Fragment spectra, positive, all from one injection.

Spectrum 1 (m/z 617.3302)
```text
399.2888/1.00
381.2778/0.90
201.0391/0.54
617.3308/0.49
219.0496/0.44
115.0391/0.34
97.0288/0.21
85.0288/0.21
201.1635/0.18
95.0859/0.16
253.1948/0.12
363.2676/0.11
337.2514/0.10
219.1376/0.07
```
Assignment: Ion formula probably C34H49O10+. Retention time: 6.5 min.
Peak formulas, by exact mass: 85.0288 = C4H5O2+; 95.0859 = C7H11+; 97.0288 = C5H5O2+; 115.0391 = C5H7O3+; 201.0391 = C8H9O6+; 201.1635 = C15H21+; 219.0496 = C8H11O7+; 219.1376 = C14H19O2+; 253.1948 = C19H25+; 337.2514 = C24H33O+; 363.2676 = C26H35O+; 381.2778 = C26H37O2+; 399.2888 = C26H39O3+; 617.3308 = C34H49O10+ (precursor)

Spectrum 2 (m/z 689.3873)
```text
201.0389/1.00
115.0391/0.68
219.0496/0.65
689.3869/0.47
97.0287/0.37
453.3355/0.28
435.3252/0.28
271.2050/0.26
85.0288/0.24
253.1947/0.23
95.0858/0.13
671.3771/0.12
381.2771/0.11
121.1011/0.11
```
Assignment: Ion formula probably C38H57O11+. Retention time: 6.5 min.
Peak formulas, by exact mass: 85.0288 = C4H5O2+; 95.0858 = C7H11+; 97.0287 = C5H5O2+; 115.0391 = C5H7O3+; 201.0389 = C8H9O6+; 219.0496 = C8H11O7+; 253.1947 = C19H25+; 271.2050 = C19H27O+; 435.3252 = C30H43O2+; 453.3355 = C30H45O3+; 671.3771 = C38H55O10+ loss of H2O; 689.3869 = C38H57O11+ (precursor)

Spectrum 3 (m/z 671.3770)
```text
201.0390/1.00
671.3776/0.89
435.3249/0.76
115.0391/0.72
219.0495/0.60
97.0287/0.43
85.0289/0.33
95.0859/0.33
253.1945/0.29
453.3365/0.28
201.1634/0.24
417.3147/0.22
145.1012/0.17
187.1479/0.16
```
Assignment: By mass alone: 145.1012 C11H13+, 115.0391 C5H7O3+, 97.0287 C5H5O2+, 95.0859 C7H11+, 85.0289 C4H5O2+. Ranked ion formulas (unconfirmed): C38H55O10+ 0.21. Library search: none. Retention time: 6.5 min.

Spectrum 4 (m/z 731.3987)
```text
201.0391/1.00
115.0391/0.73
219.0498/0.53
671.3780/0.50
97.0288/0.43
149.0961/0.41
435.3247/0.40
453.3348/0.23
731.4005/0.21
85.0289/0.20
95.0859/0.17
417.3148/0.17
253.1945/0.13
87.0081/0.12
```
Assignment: Ion formula probably C40H59O12+. Retention time: 6.5 min.
Peak formulas, by exact mass: 85.0289 = C4H5O2+; 87.0081 = C3H3O3+; 95.0859 = C7H11+; 97.0288 = C5H5O2+; 115.0391 = C5H7O3+; 149.0961 = C10H13O+; 201.0391 = C8H9O6+; 219.0498 = C8H11O7+; 253.1945 = C19H25+; 417.3148 = C30H41O+; 435.3247 = C30H43O2+; 453.3348 = C30H45O3+; 671.3780 = C38H55O10+ loss of C2H4O2; 731.4005 = C40H59O12+ (precursor)

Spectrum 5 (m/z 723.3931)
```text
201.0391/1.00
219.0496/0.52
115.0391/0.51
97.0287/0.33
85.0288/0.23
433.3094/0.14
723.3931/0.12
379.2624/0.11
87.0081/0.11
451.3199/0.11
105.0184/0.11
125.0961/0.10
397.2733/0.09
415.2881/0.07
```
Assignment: Likely formula C38H58O13 ([M+H]+, ion C38H59O13+). Likely class: Steroids and steroid derivatives. Retention time: 6.5 min.
Peak formulas, by exact mass: 85.0288 = C4H5O2+; 87.0081 = C3H3O3+; 97.0287 = C5H5O2+; 105.0184 = C3H5O4+; 115.0391 = C5H7O3+; 125.0961 = C8H13O+; 201.0391 = C8H9O6+; 219.0496 = C8H11O7+; 379.2624 = C26H35O2+; 397.2733 = C26H37O3+; 433.3094 = C30H41O2+; 451.3199 = C30H43O3+; 723.3931 = C38H59O13+ (precursor)

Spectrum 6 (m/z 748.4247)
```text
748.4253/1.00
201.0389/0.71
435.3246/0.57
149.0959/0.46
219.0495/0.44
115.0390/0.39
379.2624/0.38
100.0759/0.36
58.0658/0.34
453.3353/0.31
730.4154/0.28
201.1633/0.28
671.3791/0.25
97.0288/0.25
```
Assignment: Losses from the precursor: H2O to 730.4154. Ranked ion formulas (unconfirmed): C38H63NNaO12+ 0.50; C40H62NO12+ 0.46. If right, neutral C38H63NO12, [M+Na]+. If C38H63NNaO12+: fragments: 730.4154 C38H61NNaO11+, 219.0495 C8H11O7+, 201.1633 C15H21+, 201.0389 C8H9O6+, 149.0959 C10H13O+, 115.0390 C5H7O3+, 100.0759 C5H10NO+, 97.0288 C5H5O2+, 58.0658 C3H8N+. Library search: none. Retention time: 6.5 min.

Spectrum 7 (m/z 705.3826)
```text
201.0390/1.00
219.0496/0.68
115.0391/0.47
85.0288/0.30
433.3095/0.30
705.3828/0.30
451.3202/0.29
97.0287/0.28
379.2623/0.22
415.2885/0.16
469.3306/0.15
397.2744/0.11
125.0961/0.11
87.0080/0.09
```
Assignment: Likely formula C38H56O12 ([M+H]+, ion C38H57O12+). Retention time: 6.5 min.
Peak formulas, by exact mass: 85.0288 = C4H5O2+; 87.0080 = C3H3O3+; 97.0287 = C5H5O2+; 115.0391 = C5H7O3+; 125.0961 = C8H13O+; 201.0390 = C8H9O6+; 219.0496 = C8H11O7+; 379.2623 = C26H35O2+; 397.2744 = C26H37O3+; 433.3095 = C30H41O2+; 451.3202 = C30H43O3+; 469.3306 = C30H45O4+; 705.3828 = C38H57O12+ (precursor)

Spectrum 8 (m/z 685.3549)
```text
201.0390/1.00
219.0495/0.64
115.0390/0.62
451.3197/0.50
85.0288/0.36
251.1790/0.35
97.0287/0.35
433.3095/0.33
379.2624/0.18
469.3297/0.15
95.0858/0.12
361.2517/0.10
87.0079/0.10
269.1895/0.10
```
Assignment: Ion formula probably C36H54NaO11+. This ion alone may not settle the call. Retention time: 6.5 min.
Peak formulas, by exact mass: 85.0288 = C4H5O2+; 87.0079 = C3H3O3+; 95.0858 = C7H11+; 97.0287 = C5H5O2+; 115.0390 = C5H7O3+; 201.0390 = C8H9O6+; 219.0495 = C8H11O7+; 251.1790 = C19H23+; 269.1895 = C19H25O+; 361.2517 = C24H34NaO+

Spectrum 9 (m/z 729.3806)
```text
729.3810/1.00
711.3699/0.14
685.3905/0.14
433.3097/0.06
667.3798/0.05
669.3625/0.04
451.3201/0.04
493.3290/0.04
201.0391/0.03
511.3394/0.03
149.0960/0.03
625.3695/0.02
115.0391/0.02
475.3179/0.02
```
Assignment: Likely formula C38H58O12 ([M+Na]+, ion C38H58NaO12+). Retention time: 6.5 min.
Possible structures for C38H58O12 [M+Na]+ (probability): CC1C2OC(C)(C)C(O)C2(O)OC2CC3(C)C4CCC5C(C)(C)C(OC6OCC(O)C(O)C6OC(=O)CC(=O)O)CCC56CC46CCC3(C)C21 0.18; not listed 0.82
Peak formulas, by exact mass: 115.0391 = C5H7O3+; 149.0960 = C10H13O+; 201.0391 = C8H9O6+; 475.3179 = C30H44NaO3+; 493.3290 = C30H46NaO4+; 511.3394 = C30H48NaO5+; 625.3695 = C35H54NaO8+; 667.3798 = C37H56NaO9+ loss of CH2O3; 669.3625 = C36H54NaO10+ loss of C2H4O2; 685.3905 = C37H58NaO10+ loss of CO2; 711.3699 = C38H56NaO11+ loss of H2O; 729.3810 = C38H58NaO12+ (precursor)

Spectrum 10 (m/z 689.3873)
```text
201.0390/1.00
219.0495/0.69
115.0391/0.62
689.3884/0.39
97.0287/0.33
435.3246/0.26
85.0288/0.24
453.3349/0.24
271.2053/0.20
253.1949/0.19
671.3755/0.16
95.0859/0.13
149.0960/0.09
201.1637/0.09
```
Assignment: Ion formula probably C38H57O11+. Retention time: 6.5 min.
Peak formulas, by exact mass: 85.0288 = C4H5O2+; 95.0859 = C7H11+; 97.0287 = C5H5O2+; 115.0391 = C5H7O3+; 149.0960 = C10H13O+; 201.0390 = C8H9O6+; 201.1637 = C15H21+; 219.0495 = C8H11O7+; 253.1949 = C19H25+; 271.2053 = C19H27O+; 435.3246 = C30H43O2+; 453.3349 = C30H45O3+; 689.3884 = C38H57O11+ (precursor)

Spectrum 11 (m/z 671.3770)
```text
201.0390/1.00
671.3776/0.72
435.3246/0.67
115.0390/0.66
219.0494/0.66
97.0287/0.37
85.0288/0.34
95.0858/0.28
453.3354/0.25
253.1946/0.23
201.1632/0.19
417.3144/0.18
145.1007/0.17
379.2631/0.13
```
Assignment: By mass alone: 145.1007 C11H13+, 115.0390 C5H7O3+, 97.0287 C5H5O2+, 95.0858 C7H11+, 85.0288 C4H5O2+. Ranked ion formulas (unconfirmed): C31H60O13P+ 0.26; C38H55O10+ 0.20. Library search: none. Retention time: 6.5 min.

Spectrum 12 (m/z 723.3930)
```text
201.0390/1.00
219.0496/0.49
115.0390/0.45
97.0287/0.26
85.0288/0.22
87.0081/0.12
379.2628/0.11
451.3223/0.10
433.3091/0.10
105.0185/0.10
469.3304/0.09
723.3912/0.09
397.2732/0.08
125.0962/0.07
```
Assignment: Likely formula C38H58O13 ([M+H]+, ion C38H59O13+). Retention time: 6.5 min.
Peak formulas, by exact mass: 85.0288 = C4H5O2+; 87.0081 = C3H3O3+; 97.0287 = C5H5O2+; 105.0185 = C3H5O4+; 115.0390 = C5H7O3+; 125.0962 = C8H13O+; 201.0390 = C8H9O6+; 219.0496 = C8H11O7+; 379.2628 = C26H35O2+; 397.2732 = C26H37O3+; 433.3091 = C30H41O2+; 451.3223 = C30H43O3+; 469.3304 = C30H45O4+; 723.3912 = C38H59O13+ (precursor)

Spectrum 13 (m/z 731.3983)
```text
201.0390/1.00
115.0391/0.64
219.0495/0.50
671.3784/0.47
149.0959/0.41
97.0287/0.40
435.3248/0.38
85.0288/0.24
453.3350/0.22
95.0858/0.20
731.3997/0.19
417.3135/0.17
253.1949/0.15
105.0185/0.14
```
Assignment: Ion formula probably C40H59O12+. Retention time: 6.5 min.
Peak formulas, by exact mass: 85.0288 = C4H5O2+; 95.0858 = C7H11+; 97.0287 = C5H5O2+; 105.0185 = C3H5O4+; 115.0391 = C5H7O3+; 149.0959 = C10H13O+; 201.0390 = C8H9O6+; 219.0495 = C8H11O7+; 253.1949 = C19H25+; 417.3135 = C30H41O+; 435.3248 = C30H43O2+; 453.3350 = C30H45O3+; 671.3784 = C38H55O10+ loss of C2H4O2; 731.3997 = C40H59O12+ (precursor)

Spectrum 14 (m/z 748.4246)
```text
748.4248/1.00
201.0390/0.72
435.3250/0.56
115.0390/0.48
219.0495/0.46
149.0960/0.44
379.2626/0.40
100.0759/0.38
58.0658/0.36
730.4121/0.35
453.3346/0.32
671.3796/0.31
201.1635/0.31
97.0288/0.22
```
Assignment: Ion formula probably C40H62NO12+. This ion alone may not settle the call. Retention time: 6.5 min.
Peak formulas, by exact mass: 97.0288 = C5H5O2+; 115.0390 = C5H7O3+; 149.0960 = C10H13O+; 201.0390 = C8H9O6+; 201.1635 = C15H21+; 219.0495 = C8H11O7+; 379.2626 = C26H35O2+; 435.3250 = C30H43O2+; 453.3346 = C30H45O3+; 671.3796 = C38H55O10+ loss of C2H7NO2; 748.4248 = C40H62NO12+ (precursor)

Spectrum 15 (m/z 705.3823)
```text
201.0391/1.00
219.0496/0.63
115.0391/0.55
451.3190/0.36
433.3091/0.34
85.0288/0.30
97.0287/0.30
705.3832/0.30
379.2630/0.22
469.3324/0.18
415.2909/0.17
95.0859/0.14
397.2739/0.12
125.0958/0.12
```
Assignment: Likely formula C38H56O12 ([M+H]+, ion C38H57O12+). Retention time: 6.5 min.
Peak formulas, by exact mass: 85.0288 = C4H5O2+; 95.0859 = C7H11+; 97.0287 = C5H5O2+; 115.0391 = C5H7O3+; 125.0958 = C8H13O+; 201.0391 = C8H9O6+; 219.0496 = C8H11O7+; 379.2630 = C26H35O2+; 397.2739 = C26H37O3+; 433.3091 = C30H41O2+; 451.3190 = C30H43O3+; 469.3324 = C30H45O4+; 705.3832 = C38H57O12+ (precursor)

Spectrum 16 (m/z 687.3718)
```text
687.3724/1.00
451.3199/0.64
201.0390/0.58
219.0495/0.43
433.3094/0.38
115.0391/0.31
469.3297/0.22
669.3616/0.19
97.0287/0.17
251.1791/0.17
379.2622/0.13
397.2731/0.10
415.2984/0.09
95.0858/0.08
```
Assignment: Ion formula probably C38H55O11+. Retention time: 6.5 min.
Peak formulas, by exact mass: 95.0858 = C7H11+; 97.0287 = C5H5O2+; 115.0391 = C5H7O3+; 201.0390 = C8H9O6+; 219.0495 = C8H11O7+; 251.1791 = C19H23+; 379.2622 = C26H35O2+; 397.2731 = C26H37O3+; 415.2984 = C30H39O+; 433.3094 = C30H41O2+; 451.3199 = C30H43O3+; 469.3297 = C30H45O4+; 669.3616 = C38H53O10+ loss of H2O; 687.3724 = C38H55O11+ (precursor)

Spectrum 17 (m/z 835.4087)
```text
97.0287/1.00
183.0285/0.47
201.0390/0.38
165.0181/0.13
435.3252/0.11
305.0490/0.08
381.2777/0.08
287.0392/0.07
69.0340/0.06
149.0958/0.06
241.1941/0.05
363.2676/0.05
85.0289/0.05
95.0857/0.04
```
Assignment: Ion formula probably C41H64NaO16+. This ion alone may not settle the call. Retention time: 6.5 min.
Peak formulas, by exact mass: 69.0340 = C4H5O+; 85.0289 = C4H5O2+; 95.0857 = C7H11+; 97.0287 = C5H5O2+; 149.0958 = C10H13O+; 165.0181 = C8H5O4+; 183.0285 = C8H7O5+; 201.0390 = C8H9O6+; 287.0392 = C11H11O9+

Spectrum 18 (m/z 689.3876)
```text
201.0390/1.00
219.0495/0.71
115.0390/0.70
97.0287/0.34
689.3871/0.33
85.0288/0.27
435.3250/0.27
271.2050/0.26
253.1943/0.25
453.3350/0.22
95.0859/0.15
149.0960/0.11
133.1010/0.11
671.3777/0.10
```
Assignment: Ion formula probably C38H57O11+. Retention time: 6.5 min.
Peak formulas, by exact mass: 85.0288 = C4H5O2+; 95.0859 = C7H11+; 97.0287 = C5H5O2+; 115.0390 = C5H7O3+; 133.1010 = C10H13+; 149.0960 = C10H13O+; 201.0390 = C8H9O6+; 219.0495 = C8H11O7+; 253.1943 = C19H25+; 271.2050 = C19H27O+; 435.3250 = C30H43O2+; 453.3350 = C30H45O3+; 671.3777 = C38H55O10+ loss of H2O; 689.3871 = C38H57O11+ (precursor)

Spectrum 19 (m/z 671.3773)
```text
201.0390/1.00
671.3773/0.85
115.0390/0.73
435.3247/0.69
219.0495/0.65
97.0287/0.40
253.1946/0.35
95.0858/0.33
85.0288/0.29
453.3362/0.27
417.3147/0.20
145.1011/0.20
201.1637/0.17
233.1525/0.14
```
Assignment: By mass alone: 145.1011 C11H13+, 115.0390 C5H7O3+, 97.0287 C5H5O2+, 95.0858 C7H11+, 85.0288 C4H5O2+. Ranked ion formulas (unconfirmed): C38H55O10+ 0.30. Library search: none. Retention time: 6.5 min.

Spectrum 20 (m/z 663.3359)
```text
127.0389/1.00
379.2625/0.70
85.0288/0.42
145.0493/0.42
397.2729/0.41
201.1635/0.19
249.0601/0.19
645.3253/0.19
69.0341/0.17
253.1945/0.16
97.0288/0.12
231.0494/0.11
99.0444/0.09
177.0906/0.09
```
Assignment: Ion formula probably C35H51O12+. Retention time: 6.5 min.
Peak formulas, by exact mass: 69.0341 = C4H5O+; 85.0288 = C4H5O2+; 97.0288 = C5H5O2+; 99.0444 = C5H7O2+; 127.0389 = C6H7O3+; 145.0493 = C6H9O4+; 177.0906 = C11H13O2+; 201.1635 = C15H21+; 231.0494 = C9H11O7+; 249.0601 = C9H13O8+; 253.1945 = C19H25+; 379.2625 = C26H35O2+; 397.2729 = C26H37O3+; 645.3253 = C35H49O11+ loss of H2O

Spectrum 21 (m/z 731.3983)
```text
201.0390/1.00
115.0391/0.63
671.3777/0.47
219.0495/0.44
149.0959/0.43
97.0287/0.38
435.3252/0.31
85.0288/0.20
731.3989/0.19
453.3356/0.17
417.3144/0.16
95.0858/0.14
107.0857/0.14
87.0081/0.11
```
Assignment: Ion formula probably C40H59O12+. Retention time: 6.5 min.
Peak formulas, by exact mass: 85.0288 = C4H5O2+; 87.0081 = C3H3O3+; 95.0858 = C7H11+; 97.0287 = C5H5O2+; 107.0857 = C8H11+; 115.0391 = C5H7O3+; 149.0959 = C10H13O+; 201.0390 = C8H9O6+; 219.0495 = C8H11O7+; 417.3144 = C30H41O+; 435.3252 = C30H43O2+; 453.3356 = C30H45O3+; 671.3777 = C38H55O10+ loss of C2H4O2; 731.3989 = C40H59O12+ (precursor)

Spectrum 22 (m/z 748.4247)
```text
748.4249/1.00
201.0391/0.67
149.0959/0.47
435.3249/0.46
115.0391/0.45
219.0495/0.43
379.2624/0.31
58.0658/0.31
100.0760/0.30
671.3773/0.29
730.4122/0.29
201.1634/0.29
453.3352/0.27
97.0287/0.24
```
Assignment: Ion formula probably C40H62NO12+. This ion alone may not settle the call. Retention time: 6.5 min.
Peak formulas, by exact mass: 97.0287 = C5H5O2+; 115.0391 = C5H7O3+; 149.0959 = C10H13O+; 201.0391 = C8H9O6+; 201.1634 = C15H21+; 219.0495 = C8H11O7+; 379.2624 = C26H35O2+; 435.3249 = C30H43O2+; 453.3352 = C30H45O3+; 671.3773 = C38H55O10+ loss of C2H7NO2; 748.4249 = C40H62NO12+ (precursor)

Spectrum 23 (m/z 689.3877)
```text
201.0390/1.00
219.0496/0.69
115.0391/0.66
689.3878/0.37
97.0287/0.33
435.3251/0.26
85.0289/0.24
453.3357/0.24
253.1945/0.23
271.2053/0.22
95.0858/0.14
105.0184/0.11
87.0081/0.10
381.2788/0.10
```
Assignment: Ion formula probably C38H57O11+. Retention time: 6.6 min.
Peak formulas, by exact mass: 85.0289 = C4H5O2+; 87.0081 = C3H3O3+; 95.0858 = C7H11+; 97.0287 = C5H5O2+; 105.0184 = C3H5O4+; 115.0391 = C5H7O3+; 201.0390 = C8H9O6+; 219.0496 = C8H11O7+; 253.1945 = C19H25+; 271.2053 = C19H27O+; 381.2788 = C26H37O2+; 435.3251 = C30H43O2+; 453.3357 = C30H45O3+; 689.3878 = C38H57O11+ (precursor)

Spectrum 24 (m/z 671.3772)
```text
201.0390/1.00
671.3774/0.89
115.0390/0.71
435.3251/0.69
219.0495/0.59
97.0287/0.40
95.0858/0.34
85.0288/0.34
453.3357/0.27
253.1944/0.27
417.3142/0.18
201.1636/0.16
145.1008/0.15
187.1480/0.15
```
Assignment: By mass alone: 145.1008 C11H13+, 115.0390 C5H7O3+, 97.0287 C5H5O2+, 95.0858 C7H11+, 85.0288 C4H5O2+. Ranked ion formulas (unconfirmed): C38H55O10+ 0.27. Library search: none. Retention time: 6.6 min.

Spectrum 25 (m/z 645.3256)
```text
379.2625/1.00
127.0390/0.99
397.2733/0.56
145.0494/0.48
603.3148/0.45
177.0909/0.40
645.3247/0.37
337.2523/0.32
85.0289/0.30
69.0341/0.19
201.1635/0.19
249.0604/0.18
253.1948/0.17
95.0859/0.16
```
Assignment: Ion formula probably C33H50NaO11+. This ion alone may not settle the call. Retention time: 6.6 min.
Peak formulas, by exact mass: 69.0341 = C4H5O+; 85.0289 = C4H5O2+; 95.0859 = C7H11+; 127.0390 = C6H7O3+; 145.0494 = C6H9O4+; 177.0909 = C11H13O2+; 201.1635 = C15H21+; 249.0604 = C9H13O8+; 253.1948 = C19H25+; 603.3148 = C31H48NaO10+ loss of C2H2O; 645.3247 = C33H50NaO11+ (precursor)

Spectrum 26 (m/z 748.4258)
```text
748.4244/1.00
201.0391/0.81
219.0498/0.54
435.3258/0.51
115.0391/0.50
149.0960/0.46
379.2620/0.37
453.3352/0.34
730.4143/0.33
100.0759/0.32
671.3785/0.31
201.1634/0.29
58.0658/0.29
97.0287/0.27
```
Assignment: Ion formula probably C40H62NO12+. This ion alone may not settle the call. Retention time: 6.6 min.
Peak formulas, by exact mass: 97.0287 = C5H5O2+; 115.0391 = C5H7O3+; 149.0960 = C10H13O+; 201.0391 = C8H9O6+; 201.1634 = C15H21+; 219.0498 = C8H11O7+; 379.2620 = C26H35O2+; 435.3258 = C30H43O2+; 453.3352 = C30H45O3+; 671.3785 = C38H55O10+ loss of C2H7NO2; 730.4143 = C40H60NO11+ loss of H2O; 748.4244 = C40H62NO12+ (precursor)

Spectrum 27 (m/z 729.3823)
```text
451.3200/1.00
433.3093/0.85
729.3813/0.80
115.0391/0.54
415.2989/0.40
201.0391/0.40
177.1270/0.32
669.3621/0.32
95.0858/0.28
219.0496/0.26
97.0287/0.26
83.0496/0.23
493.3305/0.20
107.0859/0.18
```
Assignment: Likely formula C38H58O12 ([M+Na]+, ion C38H58NaO12+). A better scan would help confirm this. Retention time: 6.6 min.
Peak formulas, by exact mass: 83.0496 = C5H7O+; 95.0858 = C7H11+; 97.0287 = C5H5O2+; 107.0859 = C8H11+; 115.0391 = C5H7O3+; 177.1270 = C12H17O+; 201.0391 = C8H9O6+; 219.0496 = C8H11O7+; 669.3621 = C36H54NaO10+ loss of C2H4O2; 729.3813 = C38H58NaO12+ (precursor)

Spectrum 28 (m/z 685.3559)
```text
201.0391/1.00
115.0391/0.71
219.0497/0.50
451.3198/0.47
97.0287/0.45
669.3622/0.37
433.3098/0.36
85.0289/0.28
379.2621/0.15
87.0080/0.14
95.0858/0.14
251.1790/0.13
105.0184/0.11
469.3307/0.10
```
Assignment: Ion formula probably C36H54NaO11+. This ion alone may not settle the call. Retention time: 6.6 min.
Peak formulas, by exact mass: 85.0289 = C4H5O2+; 87.0080 = C3H3O3+; 95.0858 = C7H11+; 97.0287 = C5H5O2+; 105.0184 = C3H5O4+; 115.0391 = C5H7O3+; 201.0391 = C8H9O6+; 219.0497 = C8H11O7+; 251.1790 = C19H23+

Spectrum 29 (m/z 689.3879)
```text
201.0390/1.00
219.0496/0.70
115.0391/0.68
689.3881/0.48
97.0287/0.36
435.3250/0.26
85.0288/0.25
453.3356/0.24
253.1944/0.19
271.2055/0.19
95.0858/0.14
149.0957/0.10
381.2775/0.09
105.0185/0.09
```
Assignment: Ion formula probably C38H57O11+. Retention time: 6.6 min.
Peak formulas, by exact mass: 85.0288 = C4H5O2+; 95.0858 = C7H11+; 97.0287 = C5H5O2+; 105.0185 = C3H5O4+; 115.0391 = C5H7O3+; 149.0957 = C10H13O+; 201.0390 = C8H9O6+; 219.0496 = C8H11O7+; 253.1944 = C19H25+; 271.2055 = C19H27O+; 381.2775 = C26H37O2+; 435.3250 = C30H43O2+; 453.3356 = C30H45O3+; 689.3881 = C38H57O11+ (precursor)

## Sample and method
Source: Actaea racemosa
Acquired on: Orbitrap Fusion
Material: leaf
Setting: botanical garden, adult live plants
Study: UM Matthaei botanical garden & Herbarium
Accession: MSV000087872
